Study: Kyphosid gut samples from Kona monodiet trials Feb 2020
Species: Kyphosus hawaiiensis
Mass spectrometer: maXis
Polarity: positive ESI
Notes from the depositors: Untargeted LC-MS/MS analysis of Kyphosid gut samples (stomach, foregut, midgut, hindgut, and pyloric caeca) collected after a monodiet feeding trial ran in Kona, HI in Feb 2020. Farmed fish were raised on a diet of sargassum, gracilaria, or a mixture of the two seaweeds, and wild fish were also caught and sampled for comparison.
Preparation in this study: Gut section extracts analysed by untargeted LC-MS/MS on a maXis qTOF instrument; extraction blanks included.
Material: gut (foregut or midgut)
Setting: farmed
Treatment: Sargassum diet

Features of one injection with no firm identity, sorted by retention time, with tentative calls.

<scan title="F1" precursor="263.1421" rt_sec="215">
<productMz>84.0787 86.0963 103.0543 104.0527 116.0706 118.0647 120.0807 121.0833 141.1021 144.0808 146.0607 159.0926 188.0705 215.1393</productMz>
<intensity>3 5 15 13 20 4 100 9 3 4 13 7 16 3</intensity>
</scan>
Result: Small ions: 116.0706 C5H10NO2+, 103.0543 C8H7+.

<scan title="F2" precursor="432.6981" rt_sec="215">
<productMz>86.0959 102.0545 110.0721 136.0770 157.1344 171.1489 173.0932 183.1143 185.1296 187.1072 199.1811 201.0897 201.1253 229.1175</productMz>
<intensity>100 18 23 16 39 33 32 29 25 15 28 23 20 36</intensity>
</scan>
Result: Small ions: 102.0545 C4H8NO2+, 86.0959 C5H12N+. Possible markers: 86.0959 (leucine or isoleucine immonium).

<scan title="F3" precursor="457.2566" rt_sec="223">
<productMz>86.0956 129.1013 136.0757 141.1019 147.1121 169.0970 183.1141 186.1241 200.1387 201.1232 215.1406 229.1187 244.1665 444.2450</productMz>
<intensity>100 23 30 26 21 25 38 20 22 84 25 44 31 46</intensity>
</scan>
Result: Small ions: 147.1121 C6H15N2O2+, 136.0757 C8H10NO+, 86.0956 C5H12N+. Possible markers: 136.0757 (tyrosine immonium), 86.0956 (leucine or isoleucine immonium).

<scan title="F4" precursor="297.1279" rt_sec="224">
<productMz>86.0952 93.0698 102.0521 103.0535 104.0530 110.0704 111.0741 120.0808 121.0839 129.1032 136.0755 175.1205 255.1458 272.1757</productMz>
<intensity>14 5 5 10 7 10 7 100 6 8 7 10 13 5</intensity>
<label>"" "C7H9+" "" "C8H7+" "C4H10NS+" "" "" "C8H10N+" "" "" "C8H10NO+" "" "" ""</label>
</scan>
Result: [M+H]+ of C14H20N2O3S; probably H-Met-Phe-OH, CSCCC(N)C(=O)NC(Cc1ccccc1)C(=O)O or a near isomer. A better scan would help confirm this. Confidence 0.78.
Possible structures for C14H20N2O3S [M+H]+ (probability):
H-Met-Phe-OH, CSCCC(N)C(=O)NC(Cc1ccccc1)C(=O)O, p=0.43
other, p=0.57

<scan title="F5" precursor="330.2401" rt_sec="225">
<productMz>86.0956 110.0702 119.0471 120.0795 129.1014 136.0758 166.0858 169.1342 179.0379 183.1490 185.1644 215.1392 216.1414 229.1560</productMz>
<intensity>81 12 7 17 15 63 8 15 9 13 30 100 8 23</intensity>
<label>"C5H12N+" "C5H8N3+" "" "" "C6H13N2O+" "C8H10NO+" "C9H12NO2+" "C9H17N2O+" "" "C10H19N2O+" "C10H21N2O+" "C10H19N2O3+" "" "C14H19N3+•"</label>
</scan>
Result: [M+H]+ of C16H31N3O4; a weak lead is Ile-Val-Val, CCC(C)C(N)C(=O)NC(C(=O)NC(C(=O)O)C(C)C)C(C)C or something close to it. Confidence 0.52.
Possible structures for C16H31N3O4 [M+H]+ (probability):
Ile-Val-Val, CCC(C)C(N)C(=O)NC(C(=O)NC(C(=O)O)C(C)C)C(C)C, p=0.17
Leu-Val-Val, CC(C)CC(N)C(=O)NC(C(=O)NC(C(=O)O)C(C)C)C(C)C, p=0.09
Val-Leu-Val, CC(C)CC(NC(=O)C(N)C(C)C)C(=O)NC(C(=O)O)C(C)C, p=0.03
other, p=0.71

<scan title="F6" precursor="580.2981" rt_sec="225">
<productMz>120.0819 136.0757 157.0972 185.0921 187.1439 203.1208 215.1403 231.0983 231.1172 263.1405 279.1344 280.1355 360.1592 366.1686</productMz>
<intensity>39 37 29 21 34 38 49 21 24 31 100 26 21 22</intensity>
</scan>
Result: Small ions: 157.0972 C7H13N2O2+, 136.0757 C8H10NO+. Possible markers: 136.0757 (tyrosine immonium).

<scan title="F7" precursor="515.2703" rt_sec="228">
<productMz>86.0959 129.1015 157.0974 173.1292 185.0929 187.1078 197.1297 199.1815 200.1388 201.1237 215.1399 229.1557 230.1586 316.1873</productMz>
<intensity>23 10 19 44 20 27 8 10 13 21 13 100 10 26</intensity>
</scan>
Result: Small ions: 86.0959 C5H12N+. Possible markers: 86.0959 (leucine or isoleucine immonium).

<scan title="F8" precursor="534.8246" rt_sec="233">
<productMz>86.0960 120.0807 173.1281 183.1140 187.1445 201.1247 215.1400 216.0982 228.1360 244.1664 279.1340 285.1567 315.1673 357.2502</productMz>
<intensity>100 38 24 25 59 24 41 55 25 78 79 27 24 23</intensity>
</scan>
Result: Small ions: 120.0807 C8H10N+, 86.0960 C5H12N+. Possible markers: 120.0807 (phenylalanine immonium), 86.0960 (leucine or isoleucine immonium).

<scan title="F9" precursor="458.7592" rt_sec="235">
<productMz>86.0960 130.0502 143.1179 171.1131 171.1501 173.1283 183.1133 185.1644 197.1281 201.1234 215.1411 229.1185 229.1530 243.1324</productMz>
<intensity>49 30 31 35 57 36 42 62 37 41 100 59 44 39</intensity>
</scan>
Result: Small ions: 143.1179 C7H15N2O+, 130.0502 C5H8NO3+, 86.0960 C5H12N+. Possible markers: 86.0960 (leucine or isoleucine immonium).

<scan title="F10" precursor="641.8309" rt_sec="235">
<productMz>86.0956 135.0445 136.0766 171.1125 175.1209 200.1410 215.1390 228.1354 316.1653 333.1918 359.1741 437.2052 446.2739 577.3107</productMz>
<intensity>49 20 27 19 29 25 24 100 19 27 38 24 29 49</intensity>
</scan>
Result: Small ions: 86.0956 C5H12N+. Possible markers: 86.0956 (leucine or isoleucine immonium).

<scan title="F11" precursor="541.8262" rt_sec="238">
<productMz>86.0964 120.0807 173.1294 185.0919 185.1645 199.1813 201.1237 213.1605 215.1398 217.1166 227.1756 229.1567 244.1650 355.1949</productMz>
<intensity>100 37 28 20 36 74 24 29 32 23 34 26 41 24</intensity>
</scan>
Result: Small ions: 120.0807 C8H10N+, 86.0964 C5H12N+. Possible markers: 120.0807 (phenylalanine immonium), 86.0964 (leucine or isoleucine immonium).

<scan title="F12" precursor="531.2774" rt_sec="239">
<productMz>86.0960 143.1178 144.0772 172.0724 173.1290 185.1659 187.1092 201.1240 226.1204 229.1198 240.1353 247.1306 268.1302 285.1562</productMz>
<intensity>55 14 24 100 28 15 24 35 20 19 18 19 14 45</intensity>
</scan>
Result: Small ions: 143.1178 C7H15N2O+, 86.0960 C5H12N+. Possible markers: 86.0960 (leucine or isoleucine immonium).

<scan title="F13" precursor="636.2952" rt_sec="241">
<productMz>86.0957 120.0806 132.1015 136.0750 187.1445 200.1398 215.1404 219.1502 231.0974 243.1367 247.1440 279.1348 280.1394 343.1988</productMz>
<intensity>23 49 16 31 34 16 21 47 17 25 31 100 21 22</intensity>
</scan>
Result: Small ions: 120.0806 C8H10N+, 86.0957 C5H12N+. Possible markers: 120.0806 (phenylalanine immonium), 86.0957 (leucine or isoleucine immonium).

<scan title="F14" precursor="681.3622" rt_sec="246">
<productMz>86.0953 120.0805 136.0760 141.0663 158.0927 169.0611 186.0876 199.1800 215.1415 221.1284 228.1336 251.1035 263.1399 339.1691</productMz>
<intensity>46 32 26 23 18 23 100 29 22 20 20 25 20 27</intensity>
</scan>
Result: Small ions: 136.0760 C8H10NO+, 120.0805 C8H10N+. Possible markers: 136.0760 (tyrosine immonium), 120.0805 (phenylalanine immonium).

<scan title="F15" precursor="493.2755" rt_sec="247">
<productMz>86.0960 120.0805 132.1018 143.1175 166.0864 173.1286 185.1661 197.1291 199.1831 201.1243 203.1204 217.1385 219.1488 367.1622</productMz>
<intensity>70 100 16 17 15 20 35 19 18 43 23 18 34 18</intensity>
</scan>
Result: Small ions: 120.0805 C8H10N+, 86.0960 C5H12N+. Possible markers: 120.0805 (phenylalanine immonium), 86.0960 (leucine or isoleucine immonium).
